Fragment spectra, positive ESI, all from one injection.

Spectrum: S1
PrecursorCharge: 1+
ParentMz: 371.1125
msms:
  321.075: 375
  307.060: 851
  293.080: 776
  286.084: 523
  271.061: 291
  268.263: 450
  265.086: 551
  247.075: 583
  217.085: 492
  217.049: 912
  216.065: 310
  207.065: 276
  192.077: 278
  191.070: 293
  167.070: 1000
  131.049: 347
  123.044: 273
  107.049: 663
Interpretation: Fragments with one fitting formula: 131.049 C9H7O+, 123.044 C7H7O2+, 107.049 C7H7O+. No confident formula. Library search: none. RT 6.0 min.

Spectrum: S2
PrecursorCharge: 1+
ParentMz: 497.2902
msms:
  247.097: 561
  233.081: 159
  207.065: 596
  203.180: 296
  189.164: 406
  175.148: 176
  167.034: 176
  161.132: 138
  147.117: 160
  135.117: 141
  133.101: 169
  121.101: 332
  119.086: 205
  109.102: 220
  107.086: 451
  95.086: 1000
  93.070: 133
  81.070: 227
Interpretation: Fragments with one fitting formula: 161.132 C12H17+, 147.117 C11H15+, 119.086 C9H11+, 109.102 C8H13+, 107.086 C8H11+, 95.086 C7H11+, 93.070 C7H9+, 81.070 C6H9+. No confident formula. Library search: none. RT 6.2 min.

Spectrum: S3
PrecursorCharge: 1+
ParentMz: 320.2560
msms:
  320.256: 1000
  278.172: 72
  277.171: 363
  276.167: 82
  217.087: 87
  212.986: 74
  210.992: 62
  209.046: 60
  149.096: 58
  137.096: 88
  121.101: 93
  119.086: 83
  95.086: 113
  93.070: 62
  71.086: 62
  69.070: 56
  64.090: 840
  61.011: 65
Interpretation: Fragments with one fitting formula: 119.086 C9H11+, 95.086 C7H11+, 93.070 C7H9+, 71.086 C5H11+, 69.070 C5H9+. No confident formula. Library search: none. RT 5.5 min.

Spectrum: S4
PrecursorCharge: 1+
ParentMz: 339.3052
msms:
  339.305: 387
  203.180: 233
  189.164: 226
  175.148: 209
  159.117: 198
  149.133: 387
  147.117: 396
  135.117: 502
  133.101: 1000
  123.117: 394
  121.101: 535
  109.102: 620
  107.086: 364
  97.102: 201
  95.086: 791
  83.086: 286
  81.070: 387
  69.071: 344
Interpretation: Fragments with one fitting formula: 159.117 C12H15+, 149.133 C11H17+, 147.117 C11H15+, 123.117 C9H15+, 109.102 C8H13+, 107.086 C8H11+, 97.102 C7H13+, 95.086 C7H11+, 83.086 C6H11+, 81.070 C6H9+. No confident formula. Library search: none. RT 6.1 min.

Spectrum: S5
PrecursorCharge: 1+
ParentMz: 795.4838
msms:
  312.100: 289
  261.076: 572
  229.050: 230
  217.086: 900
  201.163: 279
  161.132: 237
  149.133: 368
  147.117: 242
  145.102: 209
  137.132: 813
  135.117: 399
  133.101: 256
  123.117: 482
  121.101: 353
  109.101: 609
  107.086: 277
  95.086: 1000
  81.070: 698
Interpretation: Fragments with one fitting formula: 149.133 C11H17+, 147.117 C11H15+, 145.102 C11H13+, 137.132 C10H17+, 123.117 C9H15+, 109.101 C8H13+, 107.086 C8H11+, 95.086 C7H11+, 81.070 C6H9+. No confident formula. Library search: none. RT 6.4 min.

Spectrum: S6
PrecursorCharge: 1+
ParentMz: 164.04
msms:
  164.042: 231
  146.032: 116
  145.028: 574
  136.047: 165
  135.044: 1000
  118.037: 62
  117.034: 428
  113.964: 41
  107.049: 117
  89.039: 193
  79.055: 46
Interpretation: Fragments with one fitting formula: 89.039 C7H5+. No confident formula. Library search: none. RT 5.7 min.

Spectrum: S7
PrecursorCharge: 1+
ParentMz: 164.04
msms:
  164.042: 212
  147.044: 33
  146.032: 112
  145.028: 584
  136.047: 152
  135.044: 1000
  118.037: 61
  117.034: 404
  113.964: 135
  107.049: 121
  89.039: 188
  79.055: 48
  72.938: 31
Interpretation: Fragments with one fitting formula: 89.039 C7H5+. No confident formula. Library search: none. RT 6.4 min.

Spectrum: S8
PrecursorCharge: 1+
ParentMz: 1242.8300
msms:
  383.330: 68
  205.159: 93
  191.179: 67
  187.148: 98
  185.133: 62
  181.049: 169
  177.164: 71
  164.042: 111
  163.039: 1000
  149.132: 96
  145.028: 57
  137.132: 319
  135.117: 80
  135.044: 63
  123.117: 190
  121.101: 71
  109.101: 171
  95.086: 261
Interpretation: Fragments with one fitting formula: 149.132 C11H17+, 137.132 C10H17+, 123.117 C9H15+, 109.101 C8H13+, 95.086 C7H11+. No confident formula. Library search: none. RT 6.3 min.

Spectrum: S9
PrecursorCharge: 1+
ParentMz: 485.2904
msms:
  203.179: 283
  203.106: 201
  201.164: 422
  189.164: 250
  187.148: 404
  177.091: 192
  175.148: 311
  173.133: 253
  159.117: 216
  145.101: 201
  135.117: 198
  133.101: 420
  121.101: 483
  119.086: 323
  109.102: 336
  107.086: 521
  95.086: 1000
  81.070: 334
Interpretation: Fragments with one fitting formula: 173.133 C13H17+, 159.117 C12H15+, 145.101 C11H13+, 119.086 C9H11+, 109.102 C8H13+, 107.086 C8H11+, 95.086 C7H11+, 81.070 C6H9+. No confident formula. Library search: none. RT 6.1 min.

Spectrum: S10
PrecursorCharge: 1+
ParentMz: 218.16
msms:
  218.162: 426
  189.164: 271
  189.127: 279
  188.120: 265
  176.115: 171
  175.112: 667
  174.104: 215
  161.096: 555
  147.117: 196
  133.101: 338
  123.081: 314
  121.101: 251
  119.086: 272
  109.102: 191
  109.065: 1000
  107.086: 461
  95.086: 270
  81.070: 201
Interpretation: No confident formula. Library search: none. RT 5.7 min.

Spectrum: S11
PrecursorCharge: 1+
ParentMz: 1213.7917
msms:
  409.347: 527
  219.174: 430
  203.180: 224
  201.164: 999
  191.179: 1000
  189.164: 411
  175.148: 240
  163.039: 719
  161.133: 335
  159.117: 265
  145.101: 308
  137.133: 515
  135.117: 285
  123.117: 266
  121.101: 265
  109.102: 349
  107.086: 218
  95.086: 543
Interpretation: Fragments with one fitting formula: 161.133 C12H17+, 159.117 C12H15+, 145.101 C11H13+, 137.133 C10H17+, 123.117 C9H15+, 109.102 C8H13+, 107.086 C8H11+, 95.086 C7H11+. No confident formula. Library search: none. RT 5.8 min.

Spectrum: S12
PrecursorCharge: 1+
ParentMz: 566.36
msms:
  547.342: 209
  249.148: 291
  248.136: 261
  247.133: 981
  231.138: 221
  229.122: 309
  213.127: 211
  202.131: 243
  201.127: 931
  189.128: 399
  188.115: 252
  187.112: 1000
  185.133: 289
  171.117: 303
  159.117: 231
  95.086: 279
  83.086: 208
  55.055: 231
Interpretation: Fragments with one fitting formula: 171.117 C13H15+, 159.117 C12H15+, 95.086 C7H11+, 83.086 C6H11+. No confident formula. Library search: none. RT 6.2 min.

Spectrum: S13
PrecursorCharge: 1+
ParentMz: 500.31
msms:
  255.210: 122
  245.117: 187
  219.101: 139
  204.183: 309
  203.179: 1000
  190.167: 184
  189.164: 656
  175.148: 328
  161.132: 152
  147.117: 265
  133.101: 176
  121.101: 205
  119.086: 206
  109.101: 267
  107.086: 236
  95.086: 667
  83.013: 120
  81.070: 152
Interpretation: Likely formula C30H42O6 ([M+H]+, ion C30H43O6+). What was isolated is the M+1 isotope of that ion. (p = 0.80). RT 6.0 min.

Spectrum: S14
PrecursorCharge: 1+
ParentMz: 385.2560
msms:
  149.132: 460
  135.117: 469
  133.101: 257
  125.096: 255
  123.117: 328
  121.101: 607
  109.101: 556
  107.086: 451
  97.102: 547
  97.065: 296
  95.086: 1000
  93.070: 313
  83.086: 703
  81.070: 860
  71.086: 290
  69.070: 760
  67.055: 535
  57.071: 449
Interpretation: Fragments with one fitting formula: 149.132 C11H17+, 125.096 C8H13O+, 123.117 C9H15+, 109.101 C8H13+, 107.086 C8H11+, 97.102 C7H13+, 97.065 C6H9O+, 95.086 C7H11+, 93.070 C7H9+, 83.086 C6H11+, 81.070 C6H9+, 71.086 C5H11+, 69.070 C5H9+. No confident formula. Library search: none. RT 5.5 min.

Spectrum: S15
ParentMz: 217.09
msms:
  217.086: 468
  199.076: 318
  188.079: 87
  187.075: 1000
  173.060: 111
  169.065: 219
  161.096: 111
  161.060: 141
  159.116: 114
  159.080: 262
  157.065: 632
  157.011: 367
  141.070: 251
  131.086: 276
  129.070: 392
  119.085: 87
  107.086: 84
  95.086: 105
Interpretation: Fragments with one fitting formula: 107.086 C8H11+, 95.086 C7H11+. No confident formula. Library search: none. RT 5.3 min.

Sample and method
Species: Euphorbiaceae
Acquired on: Q-Exactive Plus
Study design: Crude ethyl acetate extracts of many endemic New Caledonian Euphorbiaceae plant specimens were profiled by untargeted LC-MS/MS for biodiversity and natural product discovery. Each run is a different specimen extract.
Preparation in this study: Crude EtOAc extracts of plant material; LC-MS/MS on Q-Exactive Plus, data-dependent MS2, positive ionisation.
Setting: New Caledonia
Method: Q-Exactive Plus, ddMS2, positive mode
Material: plant crude extract
Extract: ethyl acetate
Title: New Caledonian Euphorbiaceae part2
